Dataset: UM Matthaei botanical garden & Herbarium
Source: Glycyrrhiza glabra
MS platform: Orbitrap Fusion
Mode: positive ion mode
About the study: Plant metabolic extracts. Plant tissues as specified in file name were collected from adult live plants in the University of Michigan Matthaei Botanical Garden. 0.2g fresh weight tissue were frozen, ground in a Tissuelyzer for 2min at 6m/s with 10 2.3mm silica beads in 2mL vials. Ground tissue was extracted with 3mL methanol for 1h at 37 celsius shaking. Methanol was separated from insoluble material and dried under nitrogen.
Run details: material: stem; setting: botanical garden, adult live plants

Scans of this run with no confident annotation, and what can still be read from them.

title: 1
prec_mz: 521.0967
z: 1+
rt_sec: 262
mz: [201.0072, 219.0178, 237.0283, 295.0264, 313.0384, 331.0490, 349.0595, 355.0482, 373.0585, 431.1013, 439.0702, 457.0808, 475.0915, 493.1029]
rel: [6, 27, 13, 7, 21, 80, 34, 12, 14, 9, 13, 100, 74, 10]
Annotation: Losses from the precursor: CH2O2 to 475.0915, CH2O2 + H2O to 457.0808.

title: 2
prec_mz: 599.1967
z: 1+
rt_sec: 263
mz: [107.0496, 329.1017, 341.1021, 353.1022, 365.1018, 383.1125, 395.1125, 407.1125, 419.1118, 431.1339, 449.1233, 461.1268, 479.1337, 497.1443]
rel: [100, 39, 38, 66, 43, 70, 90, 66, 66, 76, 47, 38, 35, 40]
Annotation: Likely Phloretin + C-Hex, C-Hex, O=C(CCc1ccc(O)cc1)c1c(O)c(C2OC(CO)C(O)C(O)C2O)c(O)c(C2OC(CO)C(O)C(O)C2O)c1O (C27H34O15, [M+H]+). Class: Linear 1,3-diarylpropanoids. Estimated probability 0.75.
Possible structures for C27H34O15 [M+H]+ (probability): Phloretin + C-Hex, C-Hex, O=C(CCc1ccc(O)cc1)c1c(O)c(C2OC(CO)C(O)C(O)C2O)c(O)c(C2OC(CO)C(O)C(O)C2O)c1O, p=0.75; O=C(CCc1cc(C2OC(CO)C(O)C(O)C2O)c(O)c(C2OC(CO)C(O)C(O)C2O)c1)c1c(O)cc(O)cc1O, p=0.04; not listed, p=0.21

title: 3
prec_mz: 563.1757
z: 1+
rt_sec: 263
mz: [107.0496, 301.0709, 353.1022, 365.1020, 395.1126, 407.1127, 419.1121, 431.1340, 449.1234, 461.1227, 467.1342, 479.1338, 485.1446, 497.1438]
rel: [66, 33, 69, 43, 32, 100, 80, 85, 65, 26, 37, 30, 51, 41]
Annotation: Composition C27H31O13+; not identified further. Estimated probability 0.98.

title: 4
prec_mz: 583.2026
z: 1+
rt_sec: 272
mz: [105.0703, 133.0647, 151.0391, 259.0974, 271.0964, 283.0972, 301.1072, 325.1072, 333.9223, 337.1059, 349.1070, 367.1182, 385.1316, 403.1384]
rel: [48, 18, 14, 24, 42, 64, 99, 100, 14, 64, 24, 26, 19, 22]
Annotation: [M+H]+ of C27H34O14; a weak lead is O=C(CCc1ccccc1)c1c(OC2OC(CO)C(O)C(O)C2O)cc(O)c(C2OC(CO)C(O)C(O)C2O)c1O or something close to it. Estimated probability 0.52.
Possible structures for C27H34O14 [M+H]+ (probability): O=C(CCc1ccccc1)c1c(OC2OC(CO)C(O)C(O)C2O)cc(O)c(C2OC(CO)C(O)C(O)C2O)c1O, p=0.15; O=C(CCc1ccccc1)c1c(O)cc(OC2OC(CO)C(O)C(O)C2O)c(C2OC(CO)C(O)C(O)C2O)c1O (in silico), p=0.04; not listed, p=0.81

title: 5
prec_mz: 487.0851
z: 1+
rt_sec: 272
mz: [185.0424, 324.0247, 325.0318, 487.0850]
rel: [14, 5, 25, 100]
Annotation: Assigned ions: 325.0318 C15H10NaO7+, 185.0424 C6H10NaO5+. [M+Na]+ of C21H20O12; a weak lead is Hyperoside, O=c1c(OC2OC(CO)C(O)C(O)C2O)c(-c2ccc(O)c(O)c2)oc2cc(O)cc(O)c12 or something close to it. Estimated probability 0.65.
Possible structures for C21H20O12 [M+Na]+ (probability): Hyperoside, O=c1c(OC2OC(CO)C(O)C(O)C2O)c(-c2ccc(O)c(O)c2)oc2cc(O)cc(O)c12, p=0.65; Isoquercitroside, O=c1c(OC2OC(C(O)CO)C(O)C2O)c(-c2ccc(O)c(O)c2)oc2cc(O)cc(O)c12, p=0.08; not listed, p=0.27

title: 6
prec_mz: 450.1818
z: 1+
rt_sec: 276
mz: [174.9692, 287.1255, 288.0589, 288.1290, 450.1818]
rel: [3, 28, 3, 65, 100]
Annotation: Ion formula probably C21H30NaO9+. What was isolated is the M+1 isotope of that ion.

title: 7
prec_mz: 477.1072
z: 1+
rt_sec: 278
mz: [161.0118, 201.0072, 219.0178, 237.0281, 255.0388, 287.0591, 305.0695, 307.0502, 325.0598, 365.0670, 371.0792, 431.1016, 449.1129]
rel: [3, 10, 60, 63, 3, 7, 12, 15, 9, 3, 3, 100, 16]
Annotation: Tentative formulas, best first: C20H21N4O8S+ (score 0.16, explains 90%). Losses from the precursor: CO to 449.1129, CH2O2 to 431.1016.

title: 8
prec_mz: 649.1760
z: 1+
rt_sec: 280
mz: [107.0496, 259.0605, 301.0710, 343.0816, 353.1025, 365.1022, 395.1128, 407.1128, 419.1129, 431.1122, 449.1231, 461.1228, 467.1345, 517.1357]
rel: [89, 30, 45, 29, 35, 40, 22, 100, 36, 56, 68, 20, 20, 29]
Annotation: Main product ions: 449.1231 C25H21O8+, 407.1128 C23H19O7+, 301.0710 C16H13O6+, 107.0496 C7H7O+. Likely formula C30H32O16 ([M+H]+, ion C30H33O16+). Estimated probability 0.70.

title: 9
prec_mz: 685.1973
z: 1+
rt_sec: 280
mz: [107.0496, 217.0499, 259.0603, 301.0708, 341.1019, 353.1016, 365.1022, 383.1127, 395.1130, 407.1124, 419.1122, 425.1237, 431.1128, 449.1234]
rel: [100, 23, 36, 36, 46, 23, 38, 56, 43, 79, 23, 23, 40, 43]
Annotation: Likely formula C30H36O18 ([M+H]+, ion C30H37O18+). Estimated probability 0.78.
Possible structures for C30H36O18 [M+H]+ (probability): O=C(O)CC(=O)OCC1OC(c2c(O)c(C(=O)CCc3ccc(O)cc3)c(O)c(C3OC(CO)C(O)C(O)C3O)c2O)C(O)C(O)C1O (in silico), p=0.11; not listed, p=0.89

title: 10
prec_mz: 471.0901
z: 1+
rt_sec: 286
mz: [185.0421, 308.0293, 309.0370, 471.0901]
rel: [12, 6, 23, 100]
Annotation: [M+Na]+ of C21H20O11; probably Kaempferol-3-O-glucoside, O=c1c(OC2OC(CO)C(O)C(O)C2O)c(-c2ccc(O)cc2)oc2cc(O)cc(O)c12 or a near isomer. Estimated probability 0.82.
Possible structures for C21H20O11 [M+Na]+ (probability): Kaempferol-3-O-glucoside, O=c1c(OC2OC(CO)C(O)C(O)C2O)c(-c2ccc(O)cc2)oc2cc(O)cc(O)c12, p=0.82; kaempferol 3-O-glucofuranoside, O=c1c(OC2OC(C(O)CO)C(O)C2O)c(-c2ccc(O)cc2)oc2cc(O)cc(O)c12, p=0.04; not listed, p=0.14

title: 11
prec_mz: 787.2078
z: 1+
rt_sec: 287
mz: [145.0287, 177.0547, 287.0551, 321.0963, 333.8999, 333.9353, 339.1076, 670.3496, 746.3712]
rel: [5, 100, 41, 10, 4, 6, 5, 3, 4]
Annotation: Assigned ions: 287.0551 C15H11O6+, 177.0547 C10H9O3+. [M+H]+ of C37H38O19; a weak lead is COc1cc(C=CC(=O)OCC2OC(Oc3c(-c4ccc(O)cc4)oc4cc(OC5OC(CO)C(O)C(O)C5O)cc(O)c4c3=O)C(O)C(O)C2O)ccc1O or something close to it. Estimated probability 0.53.
Possible structures for C37H38O19 [M+H]+ (probability): COc1cc(C=CC(=O)OCC2OC(OC3C(Oc4c(-c5ccc(O)cc5)oc5cc(O)cc(O)c5c4=O)OC(CO)C(O)C3O)C(O)C(O)C2O)ccc1O, p=0.09; COc1cc(C=CC(=O)OCC2OC(Oc3c(-c4ccc(O)cc4)oc4cc(OC5OC(CO)C(O)C(O)C5O)cc(O)c4c3=O)C(O)C(O)C2O)ccc1O, p=0.05; COc1cc(C=CC(=O)OC2C(Oc3cc(O)c4c(=O)c(OC5OC(CO)C(O)C(O)C5O)c(-c5ccc(O)cc5)oc4c3)OC(CO)C(O)C2O)ccc1O, p=0.05; Allivictoside F, COc1cc(C=CC(=O)OC2C(Oc3c(-c4ccc(O)cc4)oc4cc(OC5OC(CO)C(O)C(O)C5O)cc(O)c4c3=O)OC(CO)C(O)C2O)ccc1O, p=0.04; not listed, p=0.77

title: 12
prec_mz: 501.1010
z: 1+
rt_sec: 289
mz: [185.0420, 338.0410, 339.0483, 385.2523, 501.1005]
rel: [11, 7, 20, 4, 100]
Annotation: Peaks explained: 339.0483 C16H12NaO7+, 185.0420 C6H10NaO5+. [M+Na]+ of C22H22O12; a weak lead is Isorhamnetin-3-O-glucoside, COc1cc(-c2oc3cc(O)cc(O)c3c(=O)c2OC2OC(CO)C(O)C(O)C2O)ccc1O or something close to it. Estimated probability 0.65.
Possible structures for C22H22O12 [M+Na]+ (probability): Isorhamnetin-3-O-glucoside, COc1cc(-c2oc3cc(O)cc(O)c3c(=O)c2OC2OC(CO)C(O)C(O)C2O)ccc1O, p=0.65; Rhamnetin 3-galactoside, COc1cc(O)c2c(=O)c(OC3OC(CO)C(O)C(O)C3O)c(-c3ccc(O)c(O)c3)oc2c1, p=0.20; not listed, p=0.15

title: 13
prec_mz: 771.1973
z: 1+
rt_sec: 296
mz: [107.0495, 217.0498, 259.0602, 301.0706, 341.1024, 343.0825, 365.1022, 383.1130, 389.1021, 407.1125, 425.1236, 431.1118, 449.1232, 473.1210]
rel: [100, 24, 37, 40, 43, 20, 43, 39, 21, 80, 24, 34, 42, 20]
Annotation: Fragments with one fitting formula: 107.0495 C7H7O+.

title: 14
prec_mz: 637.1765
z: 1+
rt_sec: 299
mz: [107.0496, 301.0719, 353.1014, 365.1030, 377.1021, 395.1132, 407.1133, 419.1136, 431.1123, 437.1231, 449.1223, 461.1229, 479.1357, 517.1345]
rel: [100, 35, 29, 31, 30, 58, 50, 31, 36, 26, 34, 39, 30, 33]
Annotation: Ion formula probably C29H33O16+. Estimated probability 0.90.

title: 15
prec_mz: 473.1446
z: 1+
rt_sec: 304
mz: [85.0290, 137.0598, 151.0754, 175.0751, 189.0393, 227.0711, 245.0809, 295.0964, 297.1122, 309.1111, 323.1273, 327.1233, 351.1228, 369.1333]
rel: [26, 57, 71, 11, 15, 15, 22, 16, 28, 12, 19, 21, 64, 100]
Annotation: Ion formula probably C24H25O10+. Estimated probability 0.79.

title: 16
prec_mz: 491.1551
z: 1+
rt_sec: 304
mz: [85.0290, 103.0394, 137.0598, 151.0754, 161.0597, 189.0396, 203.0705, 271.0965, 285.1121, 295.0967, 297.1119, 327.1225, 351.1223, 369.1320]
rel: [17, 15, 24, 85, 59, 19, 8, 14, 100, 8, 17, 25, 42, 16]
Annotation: Main product ions: 351.1223 C21H19O5+, 285.1121 C17H17O4+, 161.0597 C10H9O2+, 151.0754 C9H11O2+. Likely formula C24H26O11 ([M+H]+, ion C24H27O11+). Estimated probability 0.85.

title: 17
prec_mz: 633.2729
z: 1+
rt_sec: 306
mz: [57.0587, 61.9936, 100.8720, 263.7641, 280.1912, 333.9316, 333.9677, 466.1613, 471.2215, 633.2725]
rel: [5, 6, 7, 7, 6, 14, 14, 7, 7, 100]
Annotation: Composition C27H46NaO15+; not identified further. This ion alone may not settle the call.

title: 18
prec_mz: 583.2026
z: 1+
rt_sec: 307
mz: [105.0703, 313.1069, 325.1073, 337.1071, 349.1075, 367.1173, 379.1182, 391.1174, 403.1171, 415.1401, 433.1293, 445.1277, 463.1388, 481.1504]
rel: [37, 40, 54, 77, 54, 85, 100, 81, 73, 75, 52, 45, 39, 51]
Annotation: Likely O=C(CCc1ccccc1)c1c(O)c(C2OC(CO)C(O)C(O)C2O)c(O)c(C2OC(CO)C(O)C(O)C2O)c1O (C27H34O14, [M+H]+). Much of the strong signal is not assigned to this ion.

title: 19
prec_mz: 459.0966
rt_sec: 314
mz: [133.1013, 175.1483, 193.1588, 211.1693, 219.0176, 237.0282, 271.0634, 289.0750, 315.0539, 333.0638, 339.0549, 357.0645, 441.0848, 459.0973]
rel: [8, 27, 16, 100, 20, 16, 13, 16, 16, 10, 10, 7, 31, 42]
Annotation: Tentative formulas, best first: C19H23O11S+ (score 0.49, explains 91%). Losses from the precursor: H2O to 441.0848. Fragments with one fitting formula: 133.1013 C10H13+.

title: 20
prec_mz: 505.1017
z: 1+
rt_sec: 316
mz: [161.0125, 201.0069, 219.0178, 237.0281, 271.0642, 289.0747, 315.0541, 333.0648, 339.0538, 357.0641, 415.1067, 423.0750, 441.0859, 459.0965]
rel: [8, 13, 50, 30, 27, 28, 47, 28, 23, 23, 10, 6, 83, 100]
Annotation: Tentative formulas, best first: C20H27O11P2+ (score 0.69, explains 95%); C21H21N4O9S+ (score 0.16, explains 98%). Top candidate: [M+H]+ of C20H26O11P2. Under C20H27O11P2+: main product ions: 459.0965 C19H25O9P2+, 441.0859 C19H23O8P2+, 315.0541 C13H17O5P2+, 289.0747 C12H19O4P2+, 237.0281 C4H15O7P2+, 219.0178 C4H13O6P2+. Losses from the precursor: CH2O2 to 459.0965, CH2O2 + H2O to 441.0859.

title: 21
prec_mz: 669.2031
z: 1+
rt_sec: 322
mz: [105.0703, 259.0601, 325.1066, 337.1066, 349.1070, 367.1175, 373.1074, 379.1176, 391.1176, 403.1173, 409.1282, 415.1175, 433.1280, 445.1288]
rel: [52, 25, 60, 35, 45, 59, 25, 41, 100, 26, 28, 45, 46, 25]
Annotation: Fragments: 367.1175 C21H19O6+, 325.1066 C19H17O5+. Likely formula C30H36O17 ([M+H]+, ion C30H37O17+). Estimated probability 0.77.

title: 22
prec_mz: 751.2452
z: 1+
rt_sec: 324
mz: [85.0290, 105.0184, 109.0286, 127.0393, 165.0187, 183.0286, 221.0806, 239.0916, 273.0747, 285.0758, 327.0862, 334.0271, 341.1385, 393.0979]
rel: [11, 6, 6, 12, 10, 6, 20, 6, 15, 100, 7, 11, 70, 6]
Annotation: Ion formula probably C35H43O18+. Estimated probability 0.51.

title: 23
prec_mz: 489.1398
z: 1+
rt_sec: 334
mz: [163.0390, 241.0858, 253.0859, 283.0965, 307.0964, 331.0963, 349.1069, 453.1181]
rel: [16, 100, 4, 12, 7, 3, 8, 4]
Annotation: Likely formula C24H24O11 ([M+H]+, ion C24H25O11+). Estimated probability 0.89.

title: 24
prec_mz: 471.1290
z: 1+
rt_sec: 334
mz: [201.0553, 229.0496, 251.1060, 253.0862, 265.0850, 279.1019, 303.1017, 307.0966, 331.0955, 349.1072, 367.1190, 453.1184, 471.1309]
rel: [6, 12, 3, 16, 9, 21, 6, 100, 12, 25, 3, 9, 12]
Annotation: Ion formula probably C24H23O10+. Estimated probability 0.62.

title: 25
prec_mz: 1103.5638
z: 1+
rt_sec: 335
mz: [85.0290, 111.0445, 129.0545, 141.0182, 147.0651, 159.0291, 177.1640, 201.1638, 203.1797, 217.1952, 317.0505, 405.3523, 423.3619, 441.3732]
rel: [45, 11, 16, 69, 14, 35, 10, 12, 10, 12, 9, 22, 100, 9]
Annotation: Fragment formulas: 423.3619 C30H47O+, 141.0182 C6H5O4+, 85.0290 C4H5O2+. [M+H]+ of C54H86O23; a weak lead is CC1OC(OC2C(OC3CCC4(C)C(CCC5(C)C4CC=C4C6CC(C)(C)CCC6(C(=O)OC6OC(CO)C(O)C(O)C6O)CCC45C)C3(C)C)OC(C(=O)O)C(O)C2OC2OC(CO)C(O)C(O)C2O)C(O)C(O)C1O or something close to it. Estimated probability 0.52.

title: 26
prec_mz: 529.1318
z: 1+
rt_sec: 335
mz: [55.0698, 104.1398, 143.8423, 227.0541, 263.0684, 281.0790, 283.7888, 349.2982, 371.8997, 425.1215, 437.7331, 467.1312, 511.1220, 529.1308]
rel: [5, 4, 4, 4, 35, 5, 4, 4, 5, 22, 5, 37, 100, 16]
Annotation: Likely formula C24H26O12 ([M+Na]+, ion C24H26NaO12+). Estimated probability 0.84.

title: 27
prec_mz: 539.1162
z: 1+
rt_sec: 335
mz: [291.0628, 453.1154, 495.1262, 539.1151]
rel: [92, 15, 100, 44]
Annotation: Main product ions: 495.1262 C24H24NaO10+, 453.1154 C22H22NaO9+, 291.0628 C16H12NaO4+. [M+Na]+ of C25H24O12; a weak lead is 6'-Malonyl Ononin, COc1ccc(-c2coc3cc(OC4OC(COC(=O)CC(=O)O)C(O)C(O)C4O)ccc3c2=O)cc1 or something close to it. Estimated probability 0.63.
Possible structures for C25H24O12 [M+Na]+ (probability): 6'-Malonyl Ononin, COc1ccc(-c2coc3cc(OC4OC(COC(=O)CC(=O)O)C(O)C(O)C4O)ccc3c2=O)cc1, p=0.63; not listed, p=0.37

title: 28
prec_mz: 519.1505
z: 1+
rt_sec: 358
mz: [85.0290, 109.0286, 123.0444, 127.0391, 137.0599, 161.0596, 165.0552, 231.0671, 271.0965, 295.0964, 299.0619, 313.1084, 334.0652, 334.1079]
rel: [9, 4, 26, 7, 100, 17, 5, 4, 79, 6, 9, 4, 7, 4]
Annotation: [M+H]+ of C25H26O12; a weak lead is 6'-Malonyl-3-Glu Medicarpin (NMR), COc1ccc2c(c1)OC1c3ccc(OC4OC(COC(=O)CC(=O)O)C(O)C(O)C4O)cc3OCC21 or something close to it. Estimated probability 0.60.
Possible structures for C25H26O12 [M+H]+ (probability): 6'-Malonyl-3-Glu Medicarpin (NMR), COc1ccc2c(c1)OC1c3ccc(OC4OC(COC(=O)CC(=O)O)C(O)C(O)C4O)cc3OCC21, p=0.60; COc1ccc2c(c1)OCC1c3ccc(OC4OC(COC(=O)CC(=O)O)C(O)C(O)C4O)cc3OC21 (in silico), p=0.06; not listed, p=0.34

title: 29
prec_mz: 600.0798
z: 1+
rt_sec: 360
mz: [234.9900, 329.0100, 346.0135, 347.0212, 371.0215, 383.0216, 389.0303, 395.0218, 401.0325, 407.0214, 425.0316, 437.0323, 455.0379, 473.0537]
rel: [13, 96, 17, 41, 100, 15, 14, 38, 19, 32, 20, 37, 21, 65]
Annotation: Tentative formulas, best first: C27H22NO13S+ (score 0.08, explains 97%).
